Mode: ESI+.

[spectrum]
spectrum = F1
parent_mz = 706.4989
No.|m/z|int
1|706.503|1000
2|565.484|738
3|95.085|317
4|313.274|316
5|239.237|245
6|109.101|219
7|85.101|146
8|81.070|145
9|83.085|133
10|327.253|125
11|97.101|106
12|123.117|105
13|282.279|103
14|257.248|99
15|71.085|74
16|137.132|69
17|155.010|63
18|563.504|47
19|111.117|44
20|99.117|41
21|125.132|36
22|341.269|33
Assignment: [M+H]+ of C37H72NO9P; a weak lead is CCCCCCCCCCCCCCCC(=O)NCCOP(=O)(O)OCC(COC(=O)CCCCC)OC(=O)CCCCCCCCC or something close to it. Estimated probability 0.52. Eluted at 1183 s.
Assigned peaks: 71.085 C5H11+ | 81.070 C6H9+ | 83.085 C6H11+ | 85.101 C6H13+ | 95.085 C7H11+ | 97.101 C7H13+ | 99.117 C7H15+ | 109.101 C8H13+ | 111.117 C8H15+ | 123.117 C9H15+ | 125.132 C9H17+ | 137.132 C10H17+ | 155.010 C3H8O5P+ | 239.237 C16H31O+ | 257.248 C16H33O2+ | 282.279 C18H36NO+ | 313.274 C19H37O3+ | 327.253 C19H35O4+ | 341.269 C20H37O4+ | 563.504 C36H67O4+ | 565.484 C35H65O5+ | 706.503 C37H73NO9P+ (precursor)

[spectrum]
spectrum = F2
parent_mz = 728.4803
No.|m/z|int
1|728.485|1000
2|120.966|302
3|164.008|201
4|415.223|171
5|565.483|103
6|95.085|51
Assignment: Ion formula probably C37H72NNaO9P+. Estimated probability 0.87. Eluted at 1188 s.
Assigned peaks: 95.085 C7H11+ | 164.008 C2H8NNaO4P+ | 728.485 C37H72NNaO9P+ (precursor)

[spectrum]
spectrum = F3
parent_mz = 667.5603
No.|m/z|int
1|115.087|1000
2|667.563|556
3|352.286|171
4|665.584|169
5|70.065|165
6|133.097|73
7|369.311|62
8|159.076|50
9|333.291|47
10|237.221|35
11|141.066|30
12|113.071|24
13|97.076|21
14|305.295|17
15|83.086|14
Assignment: Ion formula probably C39H75N2O6+. Likely class: Carboxylic acids and derivatives. Estimated probability 0.67. Eluted at 1240 s.
Assigned peaks: 70.065 C4H8N+ | 115.087 C5H11N2O+ | 133.097 C5H13N2O2+ | 159.076 C6H11N2O3+ | 333.291 C21H37N2O+ | 352.286 C21H38NO3+ | 369.311 C21H41N2O3+ | 667.563 C39H75N2O6+ (precursor)

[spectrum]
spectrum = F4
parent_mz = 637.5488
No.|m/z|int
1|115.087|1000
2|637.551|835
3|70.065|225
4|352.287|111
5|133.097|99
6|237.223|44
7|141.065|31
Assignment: C38H73N2O5+; most likely C38H72N2O5 as [M+H]+. No structure assigned. Likely class: Carboxylic acids and derivatives. Estimated probability 0.96. Eluted at 1364 s.
Ranked candidates for C38H72N2O5 [M+H]+: CCCCCCCCC=CCCCCCCCC(=O)OC(CCCCCCC)CCCCCCC(=O)NC(CCCN)C(=O)O: 0.12 | CCCCCCC=CCCCCCCCC(=O)OC(CCCCCCCC)CCCCCCCC(=O)NC(CCCN)C(=O)O: 0.04 | CCCCCCCCC=CCCCCCCCC(=O)OC(CCCCCCCCCCCC)CC(=O)NC(CCCN)C(=O)O (in silico): 0.04 | CCCCCCCCC=CCCCCCCCCCC(=O)OC(CCCCCC)CCCCCC(=O)NC(CCCN)C(=O)O: 0.03 | none of these: 0.77
Assigned peaks: 70.065 C4H8N+ | 115.087 C5H11N2O+ | 133.097 C5H13N2O2+ | 237.223 C16H29O+ | 352.287 C21H38NO3+ | 637.551 C38H73N2O5+ (precursor)

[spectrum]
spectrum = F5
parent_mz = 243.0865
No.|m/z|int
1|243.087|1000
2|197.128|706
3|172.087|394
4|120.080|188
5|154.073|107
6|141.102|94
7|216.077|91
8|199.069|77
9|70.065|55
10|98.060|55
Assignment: lumichrome, Cc1cc2nc3[nH]c(=O)[nH]c(=O)c3nc2cc1C; C12H10N4O2, [M+H]+. No standard was run. Eluted at 312 s.

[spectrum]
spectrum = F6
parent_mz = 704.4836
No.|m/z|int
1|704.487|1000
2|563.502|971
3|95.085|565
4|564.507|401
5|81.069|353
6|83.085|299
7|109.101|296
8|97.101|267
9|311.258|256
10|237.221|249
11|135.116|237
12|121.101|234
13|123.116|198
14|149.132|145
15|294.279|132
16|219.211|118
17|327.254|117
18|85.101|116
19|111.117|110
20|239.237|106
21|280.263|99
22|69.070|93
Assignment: Ion formula probably C37H71NO9P+. Likely class: Glycerophospholipids. Estimated probability 0.89. Eluted at 1072 s.
Assigned peaks: 69.070 C5H9+ | 81.069 C6H9+ | 83.085 C6H11+ | 85.101 C6H13+ | 95.085 C7H11+ | 97.101 C7H13+ | 109.101 C8H13+ | 111.117 C8H15+ | 121.101 C9H13+ | 123.116 C9H15+ | 135.116 C10H15+ | 149.132 C11H17+ | 219.211 C16H27+ | 237.221 C16H29O+ | 239.237 C16H31O+ | 280.263 C18H34NO+ | 294.279 C19H36NO+ | 311.258 C19H35O3+ | 327.254 C19H35O4+ | 563.502 C36H67O4+ | 704.487 C37H71NO9P+ (precursor)

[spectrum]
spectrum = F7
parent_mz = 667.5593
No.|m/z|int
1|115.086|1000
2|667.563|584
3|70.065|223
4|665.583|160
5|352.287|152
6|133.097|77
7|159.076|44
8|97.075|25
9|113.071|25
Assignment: Ion formula probably C39H75N2O6+. Estimated probability 0.67. Eluted at 1194 s.
Assigned peaks: 70.065 C4H8N+ | 115.086 C5H11N2O+ | 133.097 C5H13N2O2+ | 159.076 C6H11N2O3+ | 667.563 C39H75N2O6+ (precursor)

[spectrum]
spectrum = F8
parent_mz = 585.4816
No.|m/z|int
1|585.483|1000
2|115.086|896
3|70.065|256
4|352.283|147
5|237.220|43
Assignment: Ion formula probably C33H65N2O6+. Estimated probability 0.73. Eluted at 958 s.
Assigned peaks: 70.065 C4H8N+ | 115.086 C5H11N2O+ | 237.220 C16H29O+ | 352.283 C21H38NO3+ | 585.483 C33H65N2O6+ (precursor)

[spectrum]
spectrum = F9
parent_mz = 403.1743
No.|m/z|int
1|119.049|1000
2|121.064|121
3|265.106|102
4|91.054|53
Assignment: C22H27O7+; most likely C22H26O7 as [M+H]+. No structure assigned. A better scan would help confirm this. Estimated probability 0.88. Eluted at 557 s.
Ranked candidates for C22H26O7 [M+H]+: Cc1ccc(C2OC3COC(c4ccc(CO)cc4)OC3C(C(O)CO)O2)cc1 (in silico): 0.05 | Cc1ccc(C2OCC3OC(c4ccc(CO)cc4)OC(C(O)CO)C3O2)cc1 (in silico): 0.03 | Cc1ccc(C(=O)OCC(O)C(O)C(O)C2COC(c3ccc(C)cc3)O2)cc1 (in silico): 0.03 | none of these: 0.89
Assigned peaks: 91.054 C7H7+ | 119.049 C8H7O+ | 121.064 C8H9O+ | 265.106 C14H17O5+

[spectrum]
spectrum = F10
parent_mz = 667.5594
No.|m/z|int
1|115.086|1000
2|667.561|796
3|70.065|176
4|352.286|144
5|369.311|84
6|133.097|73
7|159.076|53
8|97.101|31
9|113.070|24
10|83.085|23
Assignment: Ion formula probably C39H75N2O6+. Likely class: Carboxylic acids and derivatives. Estimated probability 0.67. Eluted at 1154 s.
Assigned peaks: 70.065 C4H8N+ | 115.086 C5H11N2O+ | 133.097 C5H13N2O2+ | 159.076 C6H11N2O3+ | 369.311 C21H41N2O3+ | 667.561 C39H75N2O6+ (precursor)

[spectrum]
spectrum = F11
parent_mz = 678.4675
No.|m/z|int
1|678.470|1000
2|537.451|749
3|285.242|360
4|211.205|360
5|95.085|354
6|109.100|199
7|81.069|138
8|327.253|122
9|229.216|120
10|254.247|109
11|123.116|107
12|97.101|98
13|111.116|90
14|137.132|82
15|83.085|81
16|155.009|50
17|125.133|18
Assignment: [M+H]+ of C35H68NO9P; a weak lead is CCCCCCCCCCCCCC(=O)NCCOP(=O)(O)OCC(COC(=O)CCCCCCC)OC(=O)CCCCCCC or something close to it. Estimated probability 0.51. Eluted at 1055 s.
Assigned peaks: 81.069 C6H9+ | 83.085 C6H11+ | 95.085 C7H11+ | 97.101 C7H13+ | 109.100 C8H13+ | 111.116 C8H15+ | 123.116 C9H15+ | 137.132 C10H17+ | 155.009 C3H8O5P+ | 211.205 C14H27O+ | 229.216 C14H29O2+ | 254.247 C16H32NO+ | 285.242 C17H33O3+ | 327.253 C19H35O4+ | 537.451 C33H61O5+ | 678.470 C35H69NO9P+ (precursor)

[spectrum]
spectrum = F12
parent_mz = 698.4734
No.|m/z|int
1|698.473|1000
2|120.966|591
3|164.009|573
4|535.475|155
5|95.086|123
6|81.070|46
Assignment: The ion is C36H70NNaO8P+. Likely class: Glycerophospholipids. Estimated probability 0.99. Eluted at 1349 s.
Assigned peaks: 81.070 C6H9+ | 95.086 C7H11+ | 535.475 C34H63O4+ | 698.473 C36H70NNaO8P+ (precursor)

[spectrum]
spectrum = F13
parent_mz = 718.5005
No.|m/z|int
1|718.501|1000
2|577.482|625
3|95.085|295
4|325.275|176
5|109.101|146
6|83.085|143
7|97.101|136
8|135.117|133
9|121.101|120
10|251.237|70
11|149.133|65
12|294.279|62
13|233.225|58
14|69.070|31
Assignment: Ion formula probably C38H73NO9P+. Estimated probability 0.87. Eluted at 1157 s.
Assigned peaks: 69.070 C5H9+ | 83.085 C6H11+ | 95.085 C7H11+ | 97.101 C7H13+ | 109.101 C8H13+ | 121.101 C9H13+ | 135.117 C10H15+ | 149.133 C11H17+ | 233.225 C17H29+ | 251.237 C17H31O+ | 294.279 C19H36NO+ | 325.275 C20H37O3+ | 577.482 C36H65O5+ | 718.501 C38H73NO9P+ (precursor)

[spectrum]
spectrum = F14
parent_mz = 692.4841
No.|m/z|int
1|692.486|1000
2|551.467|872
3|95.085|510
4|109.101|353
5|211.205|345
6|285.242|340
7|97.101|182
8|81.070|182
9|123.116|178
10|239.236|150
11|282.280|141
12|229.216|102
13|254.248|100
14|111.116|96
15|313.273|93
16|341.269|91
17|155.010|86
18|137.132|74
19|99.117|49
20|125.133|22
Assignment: A weak lead: PS O-30:1, C36H70NO9P, [M+H]+. Estimated probability 0.60. Eluted at 1127 s.
Assigned peaks: 81.070 C6H9+ | 95.085 C7H11+ | 97.101 C7H13+ | 99.117 C7H15+ | 109.101 C8H13+ | 111.116 C8H15+ | 123.116 C9H15+ | 137.132 C10H17+ | 155.010 C3H8O5P+ | 211.205 C14H27O+ | 229.216 C14H29O2+ | 239.236 C16H31O+ | 254.248 C16H32NO+ | 282.280 C18H36NO+ | 285.242 C17H33O3+ | 313.273 C19H37O3+ | 341.269 C20H37O4+ | 551.467 C34H63O5+ | 692.486 C36H71NO9P+ (precursor)

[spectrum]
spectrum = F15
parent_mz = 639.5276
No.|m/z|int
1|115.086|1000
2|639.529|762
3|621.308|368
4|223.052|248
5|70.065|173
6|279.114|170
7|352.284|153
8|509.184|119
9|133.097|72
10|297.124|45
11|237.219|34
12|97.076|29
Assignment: C37H71N2O6+; most likely C37H70N2O6 as [M+H]+. No structure assigned. A better scan would help confirm this. Estimated probability 0.85. Eluted at 1094 s.
Assigned peaks: 70.065 C4H8N+ | 115.086 C5H11N2O+ | 133.097 C5H13N2O2+ | 352.284 C21H38NO3+ | 639.529 C37H71N2O6+ (precursor)

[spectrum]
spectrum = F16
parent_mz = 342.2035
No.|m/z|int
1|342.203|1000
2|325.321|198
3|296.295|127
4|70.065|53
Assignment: Ion formula probably C19H29NNaO3+. Eluted at 688 s.

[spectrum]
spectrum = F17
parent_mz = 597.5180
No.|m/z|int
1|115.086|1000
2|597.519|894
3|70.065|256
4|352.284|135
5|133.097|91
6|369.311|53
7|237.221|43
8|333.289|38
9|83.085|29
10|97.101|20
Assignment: C35H69N2O5+; most likely C35H68N2O5 as [M+H]+. No structure assigned. Estimated probability 0.95. Eluted at 1155 s.
Ranked candidates for C35H68N2O5 [M+H]+: CCCCCCCCCCCCC(CC(=O)NC(CCCN)C(=O)O)OC(=O)CCCCCCCCCCCC(C)C (in silico): 0.10 | CC(C)CCCCCCCCCCCC(=O)OC(CCCCCCCCCC(C)C)CC(=O)NC(CCCN)C(=O)O (in silico): 0.05 | CCCCCCCCCCCCCCC(=O)OC(CCCCCCC)CCCCCCC(=O)NC(CCCN)C(=O)O: 0.03 | 5-amino-2-(9-undecanoyloxynonadecanoylamino)pentanoic acid, CCCCCCCCCCC(=O)OC(CCCCCCCCCC)CCCCCCCC(=O)NC(CCCN)C(=O)O: 0.03 | none of these: 0.79
Assigned peaks: 70.065 C4H8N+ | 115.086 C5H11N2O+ | 133.097 C5H13N2O2+ | 237.221 C16H29O+ | 352.284 C21H38NO3+ | 369.311 C21H41N2O3+ | 597.519 C35H69N2O5+ (precursor)

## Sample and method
Sample origin: Burkholderia multivorans
MS platform: impact II
Preparation in this study: Culture extracts by ethyl acetate or SPE, LC-MS/MS on a Bruker impact II QTOF, centroided mzXML, feature-based molecular networking with MZmine 2.
Medium: LB
Time: 24 h
Strain: CF1
Extract: ethyl acetate
Study: Molecular Networking Example Dataset - Burkholderia LB
